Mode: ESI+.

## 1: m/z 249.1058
79.055 / 1 | 81.070 / 2 (C6H9+) | 105.070 / 1 | 119.086 / 1 | 133.101 / 1 | 145.101 / 1 | 147.117 / 1 | 150.025 / 23 (C7H6N2S+•) | 151.033 / 48 (C7H7N2S+) | 157.101 / 1 | 159.117 / 1 | 161.096 / 1 | 161.132 / 1 | 175.112 / 1 | 185.133 / 1 | 189.091 / 1 | 189.127 / 1 | 203.107 / 1 | 203.143 / 2 | 231.099 / 1 | 231.137 / 2 | 249.106 / 100 (C13H17N2OS+ (precursor))
Assignment: Tentative composition C13H17N2OS+. tR 405 s.

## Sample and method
Source given for the study: environmental samples
Mass spectrometer: Q Exactive
Sample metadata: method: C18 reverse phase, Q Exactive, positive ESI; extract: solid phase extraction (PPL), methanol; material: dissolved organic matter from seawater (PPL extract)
Project: Lab ETNP 2017 and 2018
